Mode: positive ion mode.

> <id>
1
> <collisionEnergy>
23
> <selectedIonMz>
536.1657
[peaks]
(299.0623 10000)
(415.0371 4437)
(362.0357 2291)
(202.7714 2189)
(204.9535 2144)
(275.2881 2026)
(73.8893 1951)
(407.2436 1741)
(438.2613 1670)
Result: Reads as siloxane background ion. A better scan would help confirm this. Observed at 13.7 min.

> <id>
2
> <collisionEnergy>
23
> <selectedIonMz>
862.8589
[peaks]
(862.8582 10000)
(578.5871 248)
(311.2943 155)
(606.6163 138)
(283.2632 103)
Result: Best ion formula, uncertain: C56H112NO4+. This ion alone may not settle the call. Observed at 13.7 min.
Peak assignments: 862.8582 C56H112NO4+ precursor; 606.6163 C40H80NO2+; 578.5871 C38H76NO2+; 311.2943 C20H39O2+; 283.2632 C18H35O2+

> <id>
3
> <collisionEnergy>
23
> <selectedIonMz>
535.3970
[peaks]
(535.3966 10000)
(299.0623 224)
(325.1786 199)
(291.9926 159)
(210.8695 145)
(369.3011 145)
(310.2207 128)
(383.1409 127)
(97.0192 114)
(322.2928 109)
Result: Best ion formula, uncertain: C30H56NaO6+. This ion alone may not settle the call. Observed at 13.7 min.

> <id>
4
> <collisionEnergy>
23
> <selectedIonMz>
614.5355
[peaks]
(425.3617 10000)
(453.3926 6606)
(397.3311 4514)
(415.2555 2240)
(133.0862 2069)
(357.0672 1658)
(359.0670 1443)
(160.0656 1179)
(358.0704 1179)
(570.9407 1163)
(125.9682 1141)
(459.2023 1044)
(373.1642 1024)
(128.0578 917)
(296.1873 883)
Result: Best ion formula, uncertain: C36H72NO6+. Observed at 13.7 min.
Peak assignments: 453.3926 C28H53O4+; 425.3617 C26H49O4+; 397.3311 C24H45O4+

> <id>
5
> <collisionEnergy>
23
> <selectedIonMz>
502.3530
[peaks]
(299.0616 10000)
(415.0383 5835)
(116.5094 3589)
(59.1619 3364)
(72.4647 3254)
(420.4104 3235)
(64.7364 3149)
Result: Reads as siloxane background ion. A better scan would help confirm this. Observed at 13.7 min.

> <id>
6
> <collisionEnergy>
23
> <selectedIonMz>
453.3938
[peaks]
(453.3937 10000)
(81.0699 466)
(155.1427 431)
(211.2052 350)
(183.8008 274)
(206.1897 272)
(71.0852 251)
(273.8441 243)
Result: Best ion formula, uncertain: C28H53O4+. The spectrum may be mixed. Observed at 13.7 min.
Chance of each structure for C28H52O4 [M+H]+: 0.16 didecyl cyclohexane-1,2-dicarboxylate, CCCCCCCCCCOC(=O)C1CCCCC1C(=O)OCCCCCCCCCC; 0.07 bis(8-methylnonyl) cyclohexane-1,2-dicarboxylate, CC(C)CCCCCCCOC(=O)C1CCCCC1C(=O)OCCCCCCCC(C)C; 0.05 CC(C)CCCCCCCCCCCCCOC(=O)C1CCCCC1C(=O)OCC(C)C; 0.04 bis(2,6-dimethyloctyl) cyclohexane-1,4-dicarboxylate, CCC(C)CCCC(C)COC(=O)C1CCC(C(=O)OCC(C)CCCC(C)CC)CC1; 0.03 CC(C)CCCCCCCCCOC(=O)C1CCCCC1C(=O)OCCCCCC(C)C; 0.65 something else
Peak assignments: 453.3937 C28H53O4+ precursor; 211.2052 C14H27O+; 155.1427 C10H19O+; 81.0699 C6H9+; 71.0852 C5H11+

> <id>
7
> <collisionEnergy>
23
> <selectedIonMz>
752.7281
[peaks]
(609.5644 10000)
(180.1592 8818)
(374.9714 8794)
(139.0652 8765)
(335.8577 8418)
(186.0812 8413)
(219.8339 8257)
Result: Best ion formula, uncertain: C51H94NO2+. A better scan would help confirm this. Much of the strong signal is not assigned to this ion. Observed at 13.7 min.

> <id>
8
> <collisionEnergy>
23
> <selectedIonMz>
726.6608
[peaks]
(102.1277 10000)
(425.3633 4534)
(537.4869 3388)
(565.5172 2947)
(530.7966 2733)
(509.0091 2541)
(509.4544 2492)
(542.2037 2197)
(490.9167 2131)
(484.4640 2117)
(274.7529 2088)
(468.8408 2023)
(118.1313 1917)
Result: Ion formula C44H88NO6+; adduct and structure open. Class: Glycerolipids. A better scan would help confirm this. Observed at 13.7 min.
Peak assignments: 565.5172 C36H69O4+; 537.4869 C34H65O4+; 425.3633 C26H49O4+

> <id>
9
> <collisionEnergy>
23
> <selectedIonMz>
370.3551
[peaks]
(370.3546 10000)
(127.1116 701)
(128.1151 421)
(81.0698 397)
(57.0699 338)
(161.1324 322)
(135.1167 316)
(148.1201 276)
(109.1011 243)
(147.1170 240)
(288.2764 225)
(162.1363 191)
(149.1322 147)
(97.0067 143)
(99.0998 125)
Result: Ion formula C27H45+; adduct and structure open. The selected precursor is its M+1 isotope peak. Observed at 13.7 min.

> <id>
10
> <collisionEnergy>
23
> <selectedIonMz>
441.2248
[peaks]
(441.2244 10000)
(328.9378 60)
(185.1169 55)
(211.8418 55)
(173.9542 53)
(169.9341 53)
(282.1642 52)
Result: Best ion formula, uncertain: C24H34NaO6+. A better scan would help confirm this. Observed at 13.7 min.

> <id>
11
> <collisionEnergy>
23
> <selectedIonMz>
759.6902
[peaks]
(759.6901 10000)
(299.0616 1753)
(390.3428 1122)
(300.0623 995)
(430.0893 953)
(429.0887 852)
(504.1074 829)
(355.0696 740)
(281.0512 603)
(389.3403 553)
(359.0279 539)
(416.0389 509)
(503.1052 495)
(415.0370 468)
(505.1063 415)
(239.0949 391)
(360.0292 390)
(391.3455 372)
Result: No annotation. The spectrum may be mixed. Observed at 13.7 min.

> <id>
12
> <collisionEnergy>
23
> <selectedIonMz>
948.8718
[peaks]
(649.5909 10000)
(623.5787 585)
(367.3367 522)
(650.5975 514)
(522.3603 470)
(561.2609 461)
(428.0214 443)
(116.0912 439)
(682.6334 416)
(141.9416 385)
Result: Best ion formula, uncertain: C63H114NO4+. Observed at 13.8 min.
Chance of each structure for C63H110O4 [M+NH4]+: 0.07 CCCCCCCCC=CCCCCCCCC(=O)OCC(C)CCCC(C)C1CCC2C3CC=C4CC(OC(=O)CCCCCCCC=CCCCCCCCC)CCC4(C)C3CCC12C (in silico); 0.03 CCCCCCCCC=CCCCCCCCC(=O)OC1CCC2(C)C(=CCC3C2CCC2(C)C(C(C)CCC(OC(=O)CCCCCCCC=CCCCCCCCC)C(C)C)CCC32)C1 (in silico); 0.90 something else
Peak assignments: 649.5909 C45H77O2+; 367.3367 C27H43+

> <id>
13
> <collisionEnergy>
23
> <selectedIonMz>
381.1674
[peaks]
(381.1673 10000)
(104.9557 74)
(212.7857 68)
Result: Best ion formula, uncertain: C21H26NaO5+. This ion alone may not settle the call. Observed at 13.8 min.

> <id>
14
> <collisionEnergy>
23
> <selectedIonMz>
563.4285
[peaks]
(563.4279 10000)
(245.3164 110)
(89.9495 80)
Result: Best ion formula, uncertain: C32H60NaO6+. A better scan would help confirm this. Observed at 13.8 min.

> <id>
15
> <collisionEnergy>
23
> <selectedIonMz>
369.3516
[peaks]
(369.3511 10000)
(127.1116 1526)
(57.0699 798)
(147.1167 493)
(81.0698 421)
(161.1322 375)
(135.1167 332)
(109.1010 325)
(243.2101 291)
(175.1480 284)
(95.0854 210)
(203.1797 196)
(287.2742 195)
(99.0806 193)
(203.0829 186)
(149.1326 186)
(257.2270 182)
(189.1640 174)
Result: Ion formula C27H45+; adduct and structure open. Possibly formed in the source. Observed at 13.8 min.
Peak assignments: 369.3511 C27H45+ precursor; 287.2742 C21H35+ (loss of C6H10); 257.2270 C19H29+; 243.2101 C18H27+; 203.1797 C15H23+; 189.1640 C14H21+; 175.1480 C13H19+; 161.1322 C12H17+; 149.1326 C11H17+; 147.1167 C11H15+; 135.1167 C10H15+; 109.1010 C8H13+; 95.0854 C7H11+; 81.0698 C6H9+; 57.0699 C4H9+

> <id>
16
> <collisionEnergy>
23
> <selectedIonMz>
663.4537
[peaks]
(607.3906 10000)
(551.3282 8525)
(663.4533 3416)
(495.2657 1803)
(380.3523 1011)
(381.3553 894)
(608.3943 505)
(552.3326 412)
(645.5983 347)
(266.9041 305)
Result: [M+H]+ of C42H63O4P, probably Tris(2,4-di-tert-butylphenyl)phosphate, CC(C)(C)c1ccc(OP(=O)(Oc2ccc(C(C)(C)C)cc2C(C)(C)C)Oc2ccc(C(C)(C)C)cc2C(C)(C)C)c(C(C)(C)C)c1. Class: Organic phosphoric acids and derivatives. Observed at 13.8 min.
Chance of each structure for C42H63O4P [M+H]+: 0.78 Tris(2,4-di-tert-butylphenyl)phosphate, CC(C)(C)c1ccc(OP(=O)(Oc2ccc(C(C)(C)C)cc2C(C)(C)C)Oc2ccc(C(C)(C)C)cc2C(C)(C)C)c(C(C)(C)C)c1; 0.22 something else
Peak assignments: 663.4533 C42H64O4P+ precursor; 607.3906 C38H56O4P+ (loss of C4H8); 551.3282 C34H48O4P+; 495.2657 C30H40O4P+

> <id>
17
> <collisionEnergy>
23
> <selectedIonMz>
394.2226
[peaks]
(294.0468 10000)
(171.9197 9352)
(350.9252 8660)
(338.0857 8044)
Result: Best ion formula, uncertain: C21H32NO6+. A better scan would help confirm this. Observed at 13.8 min.

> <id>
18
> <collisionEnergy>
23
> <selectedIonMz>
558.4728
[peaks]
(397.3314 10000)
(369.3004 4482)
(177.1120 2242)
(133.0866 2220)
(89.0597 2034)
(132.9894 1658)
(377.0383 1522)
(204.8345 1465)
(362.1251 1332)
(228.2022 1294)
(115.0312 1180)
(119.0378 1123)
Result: Best ion formula, uncertain: C32H64NO6+. Observed at 13.8 min.
Peak assignments: 397.3314 C24H45O4+; 369.3004 C22H41O4+

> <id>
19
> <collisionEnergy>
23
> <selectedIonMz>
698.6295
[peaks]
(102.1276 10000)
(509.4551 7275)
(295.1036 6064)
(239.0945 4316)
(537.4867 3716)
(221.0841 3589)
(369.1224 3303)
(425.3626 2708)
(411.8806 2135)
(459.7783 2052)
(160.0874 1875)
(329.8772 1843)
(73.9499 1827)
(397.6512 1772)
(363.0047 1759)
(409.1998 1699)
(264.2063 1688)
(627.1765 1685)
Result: Ion formula C42H84NO6+; adduct and structure open. Observed at 13.8 min.

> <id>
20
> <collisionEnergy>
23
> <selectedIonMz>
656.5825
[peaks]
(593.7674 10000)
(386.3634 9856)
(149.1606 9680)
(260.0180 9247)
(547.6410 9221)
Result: Best ion formula, uncertain: C39H78NO6+. Observed at 13.8 min.

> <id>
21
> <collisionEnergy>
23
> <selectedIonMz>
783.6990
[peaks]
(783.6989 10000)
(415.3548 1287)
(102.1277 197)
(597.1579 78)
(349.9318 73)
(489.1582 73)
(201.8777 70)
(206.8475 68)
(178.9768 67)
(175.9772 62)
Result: Best ion formula, uncertain: C53H92NaO2+. This ion alone may not settle the call. Observed at 13.8 min.
Peak assignments: 783.6989 C53H92NaO2+ precursor; 415.3548 C26H48NaO2+

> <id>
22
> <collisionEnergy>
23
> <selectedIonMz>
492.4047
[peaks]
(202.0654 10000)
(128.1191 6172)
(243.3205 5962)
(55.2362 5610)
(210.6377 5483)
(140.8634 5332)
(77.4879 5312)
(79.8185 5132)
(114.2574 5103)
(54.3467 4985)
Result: Best ion formula, uncertain: C30H54NO4+. A better scan would help confirm this. Much of the strong signal is not assigned to this ion. Observed at 13.8 min.

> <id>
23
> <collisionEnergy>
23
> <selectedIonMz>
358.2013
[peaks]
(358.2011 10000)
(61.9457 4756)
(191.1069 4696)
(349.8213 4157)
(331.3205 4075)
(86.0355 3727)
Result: Best ion formula, uncertain: C21H28NO4+. Observed at 13.8 min.

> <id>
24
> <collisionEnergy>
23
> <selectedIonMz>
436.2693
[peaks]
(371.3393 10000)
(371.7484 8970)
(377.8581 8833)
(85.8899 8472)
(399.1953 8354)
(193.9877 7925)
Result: Best ion formula, uncertain: C24H38NO6+. A better scan would help confirm this. Much of the strong signal is not assigned to this ion. Observed at 13.8 min.

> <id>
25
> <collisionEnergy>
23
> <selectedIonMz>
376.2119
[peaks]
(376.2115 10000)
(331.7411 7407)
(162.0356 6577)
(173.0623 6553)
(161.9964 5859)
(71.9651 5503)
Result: Best ion formula, uncertain: C21H30NO5+. A better scan would help confirm this. Much of the strong signal is not assigned to this ion. Observed at 13.8 min.

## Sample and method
Source: Homo sapiens
Instrument: Thermo Orbitrap Exploris 240
Preparation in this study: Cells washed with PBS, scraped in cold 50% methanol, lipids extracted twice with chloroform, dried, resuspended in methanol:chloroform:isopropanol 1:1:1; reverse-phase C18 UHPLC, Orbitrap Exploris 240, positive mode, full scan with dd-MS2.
Run details: material: cultured fibroblast cells; treatment: HCMV infection (TB40/E-GFP); strain: HFF-hTERT fibroblasts; time: 72 hours post infection; sample source: Primary human fibroblast cells (HFF)
Data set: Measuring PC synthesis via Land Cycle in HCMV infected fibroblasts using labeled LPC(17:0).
